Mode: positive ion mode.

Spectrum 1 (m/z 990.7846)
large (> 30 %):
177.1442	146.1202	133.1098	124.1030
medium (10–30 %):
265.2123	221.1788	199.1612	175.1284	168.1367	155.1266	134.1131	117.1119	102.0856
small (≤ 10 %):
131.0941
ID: Best ion formula, uncertain: C59H109NO8P+. Eluted at 370 s.

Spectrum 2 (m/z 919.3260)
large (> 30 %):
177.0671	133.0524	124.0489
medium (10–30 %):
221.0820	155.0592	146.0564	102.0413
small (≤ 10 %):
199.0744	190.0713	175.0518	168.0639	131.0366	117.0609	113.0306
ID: Best ion formula, uncertain: C45H51N4O17+. This ion alone may not settle the call. Eluted at 381 s.
Fragment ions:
  199.0744 C13H11O2+
  190.0713 C7H12NO5+
  168.0639 C8H10NO3+
  155.0592 C10H7N2+
  124.0489 C5H6N3O+

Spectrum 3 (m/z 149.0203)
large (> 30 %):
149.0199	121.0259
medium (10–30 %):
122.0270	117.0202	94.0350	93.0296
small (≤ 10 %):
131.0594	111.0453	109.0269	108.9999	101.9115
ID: Best ion formula, uncertain: C6H6NaO3+. Eluted at 404 s.
Fragment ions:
  149.0199 C6H6NaO3+ precursor
  121.0259 C5H6NaO2+ loss of CO
  109.0269 C6H5O2+ loss of HNaO
  93.0296 C4H6NaO+ loss of C2O2

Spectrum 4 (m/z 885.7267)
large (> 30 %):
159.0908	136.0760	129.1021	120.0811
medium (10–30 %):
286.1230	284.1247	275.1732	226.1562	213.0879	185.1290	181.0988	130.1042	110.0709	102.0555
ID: By mass alone: 136.0760 C8H10NO+, 120.0811 C8H10N+, 102.0555 C4H8NO2+. Commonly read as 136.0760 (tyrosine immonium), 120.0811 (phenylalanine immonium), though other structures fit. Eluted at 423 s.

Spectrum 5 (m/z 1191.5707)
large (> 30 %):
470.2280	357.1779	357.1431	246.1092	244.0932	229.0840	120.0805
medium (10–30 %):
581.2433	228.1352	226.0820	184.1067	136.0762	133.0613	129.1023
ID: By mass alone: 129.1023 C6H13N2O+, 120.0805 C8H10N+. Commonly read as 120.0805 (phenylalanine immonium), though other structures fit. Eluted at 423 s.

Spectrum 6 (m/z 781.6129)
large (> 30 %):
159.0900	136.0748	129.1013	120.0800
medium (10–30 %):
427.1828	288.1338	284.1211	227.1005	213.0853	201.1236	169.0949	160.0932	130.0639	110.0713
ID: By mass alone: 120.0800 C8H10N+. Commonly read as 120.0800 (phenylalanine immonium), though other structures fit. Eluted at 425 s.

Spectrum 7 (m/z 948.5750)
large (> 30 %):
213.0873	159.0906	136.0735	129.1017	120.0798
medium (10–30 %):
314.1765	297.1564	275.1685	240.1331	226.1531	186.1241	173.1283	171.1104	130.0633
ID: By mass alone: 120.0798 C8H10N+. Commonly read as 120.0798 (phenylalanine immonium), though other structures fit. Eluted at 425 s.

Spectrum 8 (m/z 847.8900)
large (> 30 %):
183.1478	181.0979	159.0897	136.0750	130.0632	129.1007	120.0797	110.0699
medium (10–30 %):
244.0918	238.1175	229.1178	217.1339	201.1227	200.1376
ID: By mass alone: 120.0797 C8H10N+. Commonly read as 120.0797 (phenylalanine immonium), though other structures fit. Eluted at 439 s.

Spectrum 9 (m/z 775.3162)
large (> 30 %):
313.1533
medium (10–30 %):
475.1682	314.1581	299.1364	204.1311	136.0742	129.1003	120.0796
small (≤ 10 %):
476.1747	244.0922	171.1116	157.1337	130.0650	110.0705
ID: Best ion formula, uncertain: C40H47N4O12+. Eluted at 449 s.
Fragment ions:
  313.1533 C18H21N2O3+
  299.1364 C17H19N2O3+
  244.0922 C9H14N3O5+
  171.1116 C8H15N2O2+
  157.1337 C8H17N2O+
  136.0742 C8H10NO+
  130.0650 C9H8N+
  129.1003 C6H13N2O+
  120.0796 C8H10N+
  110.0705 C5H8N3+

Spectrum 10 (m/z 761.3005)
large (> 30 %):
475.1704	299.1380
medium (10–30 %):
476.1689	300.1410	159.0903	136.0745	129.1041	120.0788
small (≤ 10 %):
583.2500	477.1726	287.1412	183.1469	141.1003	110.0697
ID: Best ion formula, uncertain: C39H45N4O12+. Likely class: Tetrapyrroles and derivatives. Eluted at 450 s.
Ranked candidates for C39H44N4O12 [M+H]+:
  29% Bilirubin glucuronide, C=CC1=C(C)C(=Cc2[nH]c(Cc3[nH]c(C=C4NC(=O)C(C)=C4C=C)c(C)c3CCC(=O)O)c(CCC(=O)OC3OC(C(=O)O)C(O)C(O)C3O)c2C)NC1=O
  11% mono(glucosyluronic acid)bilirubin, C=CC1=C(C)C(=Cc2[nH]c(Cc3[nH]c(C=C4NC(=O)C(C)=C4C=C)c(C)c3CCC(=O)OC3OC(C(=O)O)C(O)C(O)C3O)c(CCC(=O)O)c2C)NC1=O
  5% C=CC1=C(C)C(=Cc2[nH]c(Cc3[nH]c(C=C4NC(=O)C(C)=C4C=C)c(C)c3CCC(=O)O)c(CCC(=O)OC3C(O)OC(C(=O)O)C(O)C3O)c2C)NC1=O
  5% C=CC1=C(C)C(=CC2=NC(Cc3[nH]c(C=C4NC(=O)C(C)=C4C=C)c(C)c3CCC(=O)OC3OC(C(=O)O)C(O)C(O)C3O)C(CCC(=O)O)=C2C)NC1=O
  50% something else
Fragment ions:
  476.1689 C27H26NO7+
  299.1380 C17H19N2O3+
  183.1469 C10H19N2O+
  159.0903 C10H11N2+
  141.1003 C7H13N2O+
  136.0745 C8H10NO+
  120.0788 C8H10N+
  110.0697 C5H8N3+

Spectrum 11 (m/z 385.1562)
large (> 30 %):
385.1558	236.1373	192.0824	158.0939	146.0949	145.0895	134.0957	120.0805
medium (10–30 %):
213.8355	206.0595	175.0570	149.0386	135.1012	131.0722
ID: By mass alone: 134.0957 C9H12N+, 120.0805 C8H10N+. Commonly read as 120.0805 (phenylalanine immonium), though other structures fit. Eluted at 459 s.

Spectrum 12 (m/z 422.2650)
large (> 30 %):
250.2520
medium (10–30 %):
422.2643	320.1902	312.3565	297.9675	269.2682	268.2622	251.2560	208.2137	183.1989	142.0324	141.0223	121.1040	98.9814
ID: Best ion formula, uncertain: C20H41NO6P+. A better scan would help confirm this. Eluted at 493 s.

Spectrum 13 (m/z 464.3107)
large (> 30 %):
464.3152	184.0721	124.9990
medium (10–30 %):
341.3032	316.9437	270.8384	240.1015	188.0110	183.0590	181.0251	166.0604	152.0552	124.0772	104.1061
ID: Best ion formula, uncertain: C23H47NO6P+. Eluted at 496 s.

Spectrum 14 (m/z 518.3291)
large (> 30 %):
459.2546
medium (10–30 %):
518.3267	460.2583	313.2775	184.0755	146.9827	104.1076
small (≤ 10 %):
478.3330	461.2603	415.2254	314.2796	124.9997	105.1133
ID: Neutral losses: C3H9N to 459.2546. By mass alone: 104.1076 C5H14NO+. Commonly read as 104.1076 (choline), though other structures fit. Eluted at 521 s.

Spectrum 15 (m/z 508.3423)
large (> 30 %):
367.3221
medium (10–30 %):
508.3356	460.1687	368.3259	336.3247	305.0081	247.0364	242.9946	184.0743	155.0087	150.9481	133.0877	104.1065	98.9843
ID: Best ion formula, uncertain: C25H51NO7P+. Eluted at 577 s.

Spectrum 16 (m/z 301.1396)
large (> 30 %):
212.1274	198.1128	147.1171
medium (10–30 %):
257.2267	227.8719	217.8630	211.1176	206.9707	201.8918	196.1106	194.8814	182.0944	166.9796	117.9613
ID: By mass alone: 147.1171 C11H15+. Eluted at 617 s.

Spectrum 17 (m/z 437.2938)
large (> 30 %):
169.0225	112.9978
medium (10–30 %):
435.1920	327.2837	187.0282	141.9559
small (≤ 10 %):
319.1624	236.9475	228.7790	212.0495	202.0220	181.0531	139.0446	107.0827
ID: By mass alone: 169.0225 C6H5N2O4+. Eluted at 620 s.

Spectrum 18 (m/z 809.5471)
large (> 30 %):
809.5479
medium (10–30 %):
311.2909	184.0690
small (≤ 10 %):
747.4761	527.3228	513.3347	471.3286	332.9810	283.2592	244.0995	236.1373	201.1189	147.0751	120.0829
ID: Best ion formula, uncertain: C44H83KO8P+. This ion alone may not settle the call. Eluted at 620 s.

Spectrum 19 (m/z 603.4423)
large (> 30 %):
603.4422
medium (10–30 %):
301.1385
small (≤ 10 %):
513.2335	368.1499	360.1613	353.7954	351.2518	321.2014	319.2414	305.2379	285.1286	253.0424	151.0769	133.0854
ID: Best ion formula, uncertain: C31H64NaO9+. The call may need more than this one scan. Eluted at 645 s.

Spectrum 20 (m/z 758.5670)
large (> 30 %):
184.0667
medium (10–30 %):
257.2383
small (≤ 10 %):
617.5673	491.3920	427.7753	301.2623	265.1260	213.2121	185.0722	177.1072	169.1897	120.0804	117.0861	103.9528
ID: Ion formula C42H81NO8P+; adduct and structure open. Some main peaks are unassigned, so the spectrum may be mixed. Eluted at 676 s.

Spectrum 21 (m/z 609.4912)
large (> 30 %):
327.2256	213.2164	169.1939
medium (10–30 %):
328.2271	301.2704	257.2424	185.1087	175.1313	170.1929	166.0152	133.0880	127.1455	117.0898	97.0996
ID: By mass alone: 169.1939 C12H25+, 97.0996 C7H13+. Eluted at 697 s.

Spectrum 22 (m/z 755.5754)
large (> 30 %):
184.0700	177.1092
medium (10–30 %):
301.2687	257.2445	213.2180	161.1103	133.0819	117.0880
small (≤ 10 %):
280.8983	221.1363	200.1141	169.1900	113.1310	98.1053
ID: Best ion formula, uncertain: C43H81NO7P+. The selected precursor is its M+1 isotope peak. Eluted at 702 s.

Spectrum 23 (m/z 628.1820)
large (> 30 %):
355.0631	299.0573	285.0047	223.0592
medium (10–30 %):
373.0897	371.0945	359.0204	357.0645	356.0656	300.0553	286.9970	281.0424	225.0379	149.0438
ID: Tentative formulas, best first: C27H34NO16+ (score 0.11, explains 96%). Eluted at 784 s.

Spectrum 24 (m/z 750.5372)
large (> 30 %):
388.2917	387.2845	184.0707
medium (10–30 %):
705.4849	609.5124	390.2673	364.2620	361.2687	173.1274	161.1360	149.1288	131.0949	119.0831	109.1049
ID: Best ion formula, uncertain: C43H77NO7P+. Likely class: Glycerophospholipids. Eluted at 811 s.
Fragment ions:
  705.4849 C41H70O7P+ loss of C2H7N
  387.2845 C25H39O3+
  364.2620 C25H34NO+
  361.2687 C23H37O3+
  184.0707 C5H15NO4P+

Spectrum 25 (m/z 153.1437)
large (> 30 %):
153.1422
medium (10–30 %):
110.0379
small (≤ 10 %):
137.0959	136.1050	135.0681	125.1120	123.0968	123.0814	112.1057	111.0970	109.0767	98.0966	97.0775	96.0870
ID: Neutral losses: C2H4 to 125.1120, C3H6 to 111.0970. Eluted at 972 s.

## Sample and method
Source: Homo sapiens
MS platform: maXis
Study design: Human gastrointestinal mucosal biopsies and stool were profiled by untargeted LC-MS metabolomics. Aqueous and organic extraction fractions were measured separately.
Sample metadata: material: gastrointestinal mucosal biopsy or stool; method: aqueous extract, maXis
Data set: Human dataset
Accession: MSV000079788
